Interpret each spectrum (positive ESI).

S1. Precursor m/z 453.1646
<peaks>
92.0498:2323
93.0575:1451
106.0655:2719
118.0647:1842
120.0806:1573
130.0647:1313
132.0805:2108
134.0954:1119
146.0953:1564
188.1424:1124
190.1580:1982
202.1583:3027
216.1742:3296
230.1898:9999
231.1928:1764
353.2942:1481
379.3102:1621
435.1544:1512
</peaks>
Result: Mass differences fit H2O to 435.1544. Fragments with one fitting formula: 118.0647 C8H8N+, 106.0655 C7H8N+, 92.0498 C6H6N+. No confident formula. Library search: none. Eluted at 6.9 min.

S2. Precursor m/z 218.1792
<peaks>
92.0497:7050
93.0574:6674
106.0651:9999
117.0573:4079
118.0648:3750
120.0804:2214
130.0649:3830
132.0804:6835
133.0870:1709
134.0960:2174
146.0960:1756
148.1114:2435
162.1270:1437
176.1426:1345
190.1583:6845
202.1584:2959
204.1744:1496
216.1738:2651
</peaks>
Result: No confident formula. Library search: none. Eluted at 6.9 min.

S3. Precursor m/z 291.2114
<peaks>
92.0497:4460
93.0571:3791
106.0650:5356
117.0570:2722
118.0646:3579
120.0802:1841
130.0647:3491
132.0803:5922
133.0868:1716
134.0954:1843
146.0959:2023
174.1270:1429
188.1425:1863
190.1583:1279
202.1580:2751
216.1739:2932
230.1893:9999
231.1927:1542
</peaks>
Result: No confident formula. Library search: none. Eluted at 6.9 min.

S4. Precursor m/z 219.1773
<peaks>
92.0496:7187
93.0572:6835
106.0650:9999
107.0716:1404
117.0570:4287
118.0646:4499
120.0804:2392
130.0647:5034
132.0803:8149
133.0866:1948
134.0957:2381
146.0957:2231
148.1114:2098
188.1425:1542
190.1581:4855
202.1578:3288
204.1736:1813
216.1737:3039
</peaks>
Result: No confident formula. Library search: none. Eluted at 6.9 min.

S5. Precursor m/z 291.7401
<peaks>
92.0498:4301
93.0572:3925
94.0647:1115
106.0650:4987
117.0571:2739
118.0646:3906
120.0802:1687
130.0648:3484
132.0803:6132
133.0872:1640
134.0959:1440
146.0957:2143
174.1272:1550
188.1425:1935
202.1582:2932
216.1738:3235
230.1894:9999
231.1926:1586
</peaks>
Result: No confident formula. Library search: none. Eluted at 6.9 min.

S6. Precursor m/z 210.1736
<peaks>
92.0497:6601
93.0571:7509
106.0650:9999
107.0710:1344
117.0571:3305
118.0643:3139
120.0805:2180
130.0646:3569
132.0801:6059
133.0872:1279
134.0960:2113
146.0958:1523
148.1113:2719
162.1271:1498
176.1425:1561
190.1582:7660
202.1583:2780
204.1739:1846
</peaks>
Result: No confident formula. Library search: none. Eluted at 6.9 min.

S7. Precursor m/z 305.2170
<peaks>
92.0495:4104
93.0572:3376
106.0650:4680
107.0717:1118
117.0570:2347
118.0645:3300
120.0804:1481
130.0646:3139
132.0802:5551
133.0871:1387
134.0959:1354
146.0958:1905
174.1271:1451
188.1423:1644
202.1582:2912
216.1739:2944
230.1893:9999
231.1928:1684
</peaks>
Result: Fragments with one fitting formula: 92.0495 C6H6N+. No confident formula. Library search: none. Eluted at 6.9 min.

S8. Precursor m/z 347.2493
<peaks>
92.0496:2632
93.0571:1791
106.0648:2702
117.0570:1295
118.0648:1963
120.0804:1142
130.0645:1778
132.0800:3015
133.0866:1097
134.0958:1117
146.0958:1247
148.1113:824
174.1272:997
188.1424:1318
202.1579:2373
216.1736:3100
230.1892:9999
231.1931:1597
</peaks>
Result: Ion formula probably C24H31N2+. Confidence 0.63. Eluted at 6.9 min.
Peak assignments: 118.0648 C8H8N+; 117.0570 C8H7N+•; 106.0648 C7H8N+; 93.0571 C6H7N+•; 92.0496 C6H6N+

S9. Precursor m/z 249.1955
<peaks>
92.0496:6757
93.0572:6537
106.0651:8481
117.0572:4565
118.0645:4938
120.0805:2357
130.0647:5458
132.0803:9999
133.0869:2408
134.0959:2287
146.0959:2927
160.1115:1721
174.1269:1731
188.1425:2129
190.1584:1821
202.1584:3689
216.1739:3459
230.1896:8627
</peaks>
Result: Fragments with one fitting formula: 118.0645 C8H8N+, 106.0651 C7H8N+, 92.0496 C6H6N+. No confident formula. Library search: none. Eluted at 7.0 min.

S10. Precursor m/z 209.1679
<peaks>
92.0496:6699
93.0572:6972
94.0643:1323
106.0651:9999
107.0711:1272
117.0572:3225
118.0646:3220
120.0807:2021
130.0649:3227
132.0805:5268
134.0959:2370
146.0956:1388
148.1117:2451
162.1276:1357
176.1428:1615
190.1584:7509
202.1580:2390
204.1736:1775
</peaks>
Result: No confident formula. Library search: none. Eluted at 7.0 min.

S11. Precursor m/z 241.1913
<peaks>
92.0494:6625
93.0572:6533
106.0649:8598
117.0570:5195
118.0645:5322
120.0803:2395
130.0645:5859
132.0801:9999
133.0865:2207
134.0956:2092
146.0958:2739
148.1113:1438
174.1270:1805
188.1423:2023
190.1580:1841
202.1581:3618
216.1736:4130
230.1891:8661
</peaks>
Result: No confident formula. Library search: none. Eluted at 7.0 min.

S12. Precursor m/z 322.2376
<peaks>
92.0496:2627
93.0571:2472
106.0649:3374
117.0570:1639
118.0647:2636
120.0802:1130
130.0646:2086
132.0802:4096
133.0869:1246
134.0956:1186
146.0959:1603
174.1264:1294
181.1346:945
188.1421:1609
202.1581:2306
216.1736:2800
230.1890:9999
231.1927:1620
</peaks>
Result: Ion C19H32NO3+, likely [M+H]+ of C19H31NO3; structure open. Confidence 0.82. Eluted at 7.1 min.
Peak assignments: 118.0647 C8H8N+; 117.0570 C8H7N+•; 106.0649 C7H8N+; 93.0571 C6H7N+•; 92.0496 C6H6N+

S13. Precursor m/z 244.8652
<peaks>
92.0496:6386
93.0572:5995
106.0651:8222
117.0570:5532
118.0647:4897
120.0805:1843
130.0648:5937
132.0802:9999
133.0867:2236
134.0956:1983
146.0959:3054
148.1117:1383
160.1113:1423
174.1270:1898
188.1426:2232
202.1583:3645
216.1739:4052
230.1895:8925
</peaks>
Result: No confident formula. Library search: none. Eluted at 7.1 min.

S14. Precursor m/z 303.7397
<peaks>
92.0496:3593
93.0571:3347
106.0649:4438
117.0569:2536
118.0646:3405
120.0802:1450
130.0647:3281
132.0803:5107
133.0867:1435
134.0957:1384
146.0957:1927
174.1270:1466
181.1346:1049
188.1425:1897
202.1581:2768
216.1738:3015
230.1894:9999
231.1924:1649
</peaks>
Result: Fragments with one fitting formula: 92.0496 C6H6N+. No confident formula. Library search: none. Eluted at 7.1 min.

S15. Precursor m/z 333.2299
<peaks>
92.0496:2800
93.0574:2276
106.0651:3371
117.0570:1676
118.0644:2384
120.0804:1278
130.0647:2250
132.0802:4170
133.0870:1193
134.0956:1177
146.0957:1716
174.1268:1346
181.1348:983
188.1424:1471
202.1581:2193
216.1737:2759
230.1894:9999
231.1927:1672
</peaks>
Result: Fragments with one fitting formula: 118.0644 C8H8N+, 106.0651 C7H8N+, 92.0496 C6H6N+. No confident formula. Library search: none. Eluted at 7.1 min.

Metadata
Source: Lamellodysidea (sponge)
Study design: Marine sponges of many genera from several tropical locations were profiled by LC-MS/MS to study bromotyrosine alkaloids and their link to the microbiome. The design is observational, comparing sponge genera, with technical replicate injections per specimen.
Material: frozen sponge tissue
Extract: dichloromethane-methanol (1:1)
Method: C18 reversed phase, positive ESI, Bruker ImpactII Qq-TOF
Setting: Solomon Islands
Project: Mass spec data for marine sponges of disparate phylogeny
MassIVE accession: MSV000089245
